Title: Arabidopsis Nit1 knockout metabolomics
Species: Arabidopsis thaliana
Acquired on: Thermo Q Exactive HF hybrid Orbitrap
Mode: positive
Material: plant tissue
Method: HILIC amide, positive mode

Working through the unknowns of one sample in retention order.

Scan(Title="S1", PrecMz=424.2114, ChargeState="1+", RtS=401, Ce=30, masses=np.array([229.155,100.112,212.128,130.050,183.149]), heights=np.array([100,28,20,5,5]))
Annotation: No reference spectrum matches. Formula candidates: C17H34N3O7S+ (96% of fragment height). Small ions: 130.050 C5H8NO3+, 100.112 C6H14N+.

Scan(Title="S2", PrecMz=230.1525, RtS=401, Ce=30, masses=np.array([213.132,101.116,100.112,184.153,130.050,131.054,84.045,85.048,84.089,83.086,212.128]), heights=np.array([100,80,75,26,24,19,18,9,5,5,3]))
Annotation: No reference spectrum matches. No formula scored well. Small ions: 100.112 C6H14N+, 84.045 C4H6NO+. Commonly read as 84.045 (glutamate or glutamine fragment), though other structures fit. The spectrum may be mixed.

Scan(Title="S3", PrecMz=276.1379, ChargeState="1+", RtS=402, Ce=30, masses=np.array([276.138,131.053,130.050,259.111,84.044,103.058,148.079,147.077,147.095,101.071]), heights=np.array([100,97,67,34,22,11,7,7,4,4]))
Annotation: Ion formula probably C11H22N3O3S+.
Peak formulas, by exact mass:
276.138 C11H22N3O3S+ precursor
259.111 C11H19N2O3S+ (NH3 lost)
148.079 C6H14NOS+
147.095 C6H15N2S+
147.077 C5H11N2O3+
131.053 C6H11OS+
130.050 C5H8NO3+
103.058 C5H11S+
101.071 C4H9N2O+
84.044 C4H6NO+

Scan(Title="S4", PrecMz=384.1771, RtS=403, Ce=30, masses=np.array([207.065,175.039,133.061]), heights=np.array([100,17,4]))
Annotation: Ion formula probably C17H26N3O7+.
Peak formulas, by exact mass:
207.065 C11H11O4+
175.039 C10H7O3+
133.061 C4H9N2O3+

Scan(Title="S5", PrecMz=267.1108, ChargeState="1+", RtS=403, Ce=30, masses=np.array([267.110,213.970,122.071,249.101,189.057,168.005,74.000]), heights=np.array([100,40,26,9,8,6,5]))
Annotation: The ion is C11H20KN2O3+. This ion alone may not settle the call.

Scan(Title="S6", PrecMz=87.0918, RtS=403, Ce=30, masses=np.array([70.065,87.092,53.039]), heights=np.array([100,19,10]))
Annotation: Ion formula probably C4H11N2+. This spectrum alone may not be enough to confirm it.
Ranked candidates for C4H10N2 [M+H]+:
2-methylprop-1-ene-1,1-diamine, CC(C)=C(N)N: 8%
1-imino-2-methylpropan-2-amine, CC(C)(N)C=N: 3%
but-3-ene-1,1-diamine, C=CCC(N)N: 3%
2-(methylideneamino)propan-2-amine, C=NC(C)(C)N: 3%
something else: 83%
Peak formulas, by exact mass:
87.092 C4H11N2+ precursor
70.065 C4H8N+ (NH3 lost)

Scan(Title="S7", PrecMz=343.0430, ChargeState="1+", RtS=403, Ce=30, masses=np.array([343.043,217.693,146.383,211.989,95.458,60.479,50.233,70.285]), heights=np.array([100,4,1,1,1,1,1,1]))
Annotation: Ion formula probably C12H16KO9+. This ion alone may not settle the call.

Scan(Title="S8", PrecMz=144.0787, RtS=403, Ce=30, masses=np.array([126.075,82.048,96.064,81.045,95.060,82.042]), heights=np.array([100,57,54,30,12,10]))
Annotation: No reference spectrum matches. No formula scored well. Small ions: 95.060 C5H7N2+, 81.045 C4H5N2+. The spectrum may be mixed.

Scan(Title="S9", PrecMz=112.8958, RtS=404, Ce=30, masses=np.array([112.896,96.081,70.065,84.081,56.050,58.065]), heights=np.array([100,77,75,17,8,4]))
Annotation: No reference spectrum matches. No formula scored well.

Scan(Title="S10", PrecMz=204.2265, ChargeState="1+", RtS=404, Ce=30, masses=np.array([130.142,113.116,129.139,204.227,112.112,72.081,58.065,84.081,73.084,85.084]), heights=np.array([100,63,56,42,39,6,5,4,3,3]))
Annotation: The ion is C10H27N4+. What was isolated is the M+1 isotope of that ion.

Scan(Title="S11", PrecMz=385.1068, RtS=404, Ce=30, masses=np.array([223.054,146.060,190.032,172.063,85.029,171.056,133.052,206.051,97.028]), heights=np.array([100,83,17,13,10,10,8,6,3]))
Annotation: Tentatively OCC1OC(SC(Cc2c[nH]c3cccc(O)c23)=NO)C(O)C(O)C1O or a related isomer (C16H20N2O7S, [M+H]+). Class: Organooxygen compounds.
Ranked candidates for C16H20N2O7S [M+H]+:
OCC1OC(SC(Cc2c[nH]c3cccc(O)c23)=NO)C(O)C(O)C1O: 41%
OCC1OC(SC(Cc2c[nH]c3ccc(O)cc23)=NO)C(O)C(O)C1O (in silico): 6%
something else: 53%
Peak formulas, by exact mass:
223.054 C10H11N2O2S+
190.032 C10H8NOS+
172.063 C10H8N2O+•
171.056 C10H7N2O+
146.060 C9H8NO+
85.029 C4H5O2+

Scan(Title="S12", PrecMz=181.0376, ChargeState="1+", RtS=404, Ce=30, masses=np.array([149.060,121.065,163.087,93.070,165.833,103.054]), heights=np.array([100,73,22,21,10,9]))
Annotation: The ion is C6H10KN2O2+. This ion alone may not settle the call. Some main peaks are unassigned, so the spectrum may be mixed.

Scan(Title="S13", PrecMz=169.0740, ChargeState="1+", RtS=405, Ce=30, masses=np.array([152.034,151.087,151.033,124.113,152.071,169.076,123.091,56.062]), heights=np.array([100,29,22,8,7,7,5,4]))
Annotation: The ion is C6H14KN2O+. This ion alone may not settle the call.

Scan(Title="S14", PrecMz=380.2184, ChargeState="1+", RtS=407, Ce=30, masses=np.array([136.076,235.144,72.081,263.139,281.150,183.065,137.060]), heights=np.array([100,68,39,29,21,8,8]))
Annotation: Tentatively Val-tyr-val, CC(C)C(N)C(=O)NC(Cc1ccc(O)cc1)C(=O)NC(C(=O)O)C(C)C or a related isomer (C19H29N3O5, [M+H]+).
Ranked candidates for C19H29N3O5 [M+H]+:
Val-tyr-val, CC(C)C(N)C(=O)NC(Cc1ccc(O)cc1)C(=O)NC(C(=O)O)C(C)C: 60%
Tyr-Val-Val, CC(C)C(NC(=O)C(NC(=O)C(N)Cc1ccc(O)cc1)C(C)C)C(=O)O: 3%
something else: 37%
Peak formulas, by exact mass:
281.150 C14H21N2O4+ (C5H9NO lost)
263.139 C14H19N2O3+
235.144 C13H19N2O2+
183.065 C9H11O4+
137.060 C8H9O2+
136.076 C8H10NO+
72.081 C4H10N+

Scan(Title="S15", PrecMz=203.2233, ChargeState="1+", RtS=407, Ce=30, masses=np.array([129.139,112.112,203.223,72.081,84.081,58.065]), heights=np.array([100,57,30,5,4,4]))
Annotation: C10H27N4+; most likely C10H26N4 as [M+H]+. No structure assigned. Class: Organonitrogen compounds.
Ranked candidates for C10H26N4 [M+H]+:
Spermine, NCCCNCCCCNCCCN: 30%
something else: 70%
Peak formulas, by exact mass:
203.223 C10H27N4+ precursor
129.139 C7H17N2+ (C3H10N2 lost)
84.081 C5H10N+
72.081 C4H10N+

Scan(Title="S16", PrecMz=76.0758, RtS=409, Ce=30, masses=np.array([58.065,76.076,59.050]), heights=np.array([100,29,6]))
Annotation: C3H10NO+; most likely C3H9NO as [M+H]+. No structure assigned. Class: Organonitrogen compounds.
Ranked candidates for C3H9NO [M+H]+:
Trimethylamine N-oxide, C[N+](C)(C)[O-]: 37%
1-Amino-2-propanol, CC(O)CN: 17%
Alaninol, CC(N)CO: 4%
something else: 42%
Peak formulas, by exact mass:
76.076 C3H10NO+ precursor
59.050 C3H7O+ (NH3 lost)
58.065 C3H8N+ (H2O lost)

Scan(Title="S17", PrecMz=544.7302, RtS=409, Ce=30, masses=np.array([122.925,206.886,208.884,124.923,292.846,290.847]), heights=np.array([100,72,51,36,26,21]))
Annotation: Reads as inorganic or metal-containing ion.

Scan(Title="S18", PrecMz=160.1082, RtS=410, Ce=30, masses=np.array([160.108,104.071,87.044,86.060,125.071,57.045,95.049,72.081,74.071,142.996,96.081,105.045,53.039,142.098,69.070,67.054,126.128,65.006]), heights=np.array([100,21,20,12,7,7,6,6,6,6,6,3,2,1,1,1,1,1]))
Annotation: [M+H]+ of C6H13N3O2, probably 4-[(N'-methylcarbamimidoyl)amino]butanoic acid, CN=C(N)NCCCC(=O)O. Class: Carboxylic acids and derivatives.
Ranked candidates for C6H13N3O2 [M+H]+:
4-[(N'-methylcarbamimidoyl)amino]butanoic acid, CN=C(N)NCCCC(=O)O: 74%
something else: 26%
Peak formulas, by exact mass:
160.108 C6H14N3O2+ precursor
142.098 C6H12N3O+ (H2O lost)
125.071 C6H9N2O+ (H2O + NH3 lost)
104.071 C4H10NO2+ from *NCCCC(=O)O
87.044 C4H7O2+ from *CCCC(=O)O
86.060 C4H8NO+ (C2H6N2O lost)
72.081 C4H10N+ (C2H4N2O2 lost)
69.070 C5H9+ (CH5N3O2 lost)
67.054 C5H7+ (CH7N3O2 lost)
57.045 C2H5N2+
53.039 C4H5+

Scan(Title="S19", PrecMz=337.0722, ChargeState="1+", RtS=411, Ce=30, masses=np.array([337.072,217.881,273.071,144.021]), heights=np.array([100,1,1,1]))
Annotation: The ion is C11H22KO7S+. This ion alone may not settle the call.

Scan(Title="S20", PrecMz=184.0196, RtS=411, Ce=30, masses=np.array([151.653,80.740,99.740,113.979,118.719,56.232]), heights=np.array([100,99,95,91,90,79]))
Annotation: The ion is C6H11KNOS+. This ion alone may not settle the call.

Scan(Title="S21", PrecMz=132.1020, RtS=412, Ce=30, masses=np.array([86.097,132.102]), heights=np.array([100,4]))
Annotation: C6H14NO2+; most likely C6H13NO2 as [M+H]+. No structure assigned. Class: Carboxylic acids and derivatives. A better scan would help confirm this.
Ranked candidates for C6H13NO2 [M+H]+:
Leucine, CC(C)CC(N)C(=O)O: 27%
Isoleucine, CCC(C)C(N)C(=O)O: 3%
something else: 70%
Peak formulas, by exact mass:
132.102 C6H14NO2+ precursor
86.097 C5H12N+ (CH2O2 lost)

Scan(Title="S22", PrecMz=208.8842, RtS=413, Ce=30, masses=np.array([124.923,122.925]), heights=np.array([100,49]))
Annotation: Reads as inorganic or metal-containing ion. A better scan would help confirm this.

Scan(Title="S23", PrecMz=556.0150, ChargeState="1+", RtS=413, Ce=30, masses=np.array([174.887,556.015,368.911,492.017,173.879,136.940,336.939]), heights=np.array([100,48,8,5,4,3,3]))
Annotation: Reads as inorganic or metal-containing ion.

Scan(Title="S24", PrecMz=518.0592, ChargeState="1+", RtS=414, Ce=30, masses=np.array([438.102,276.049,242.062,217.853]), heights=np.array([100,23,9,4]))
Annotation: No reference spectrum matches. No formula scored well. Mass differences fit SO3 to 438.102.

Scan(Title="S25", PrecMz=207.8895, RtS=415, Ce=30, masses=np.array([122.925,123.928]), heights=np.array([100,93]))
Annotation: Reads as inorganic or metal-containing ion. A better scan would help confirm this.
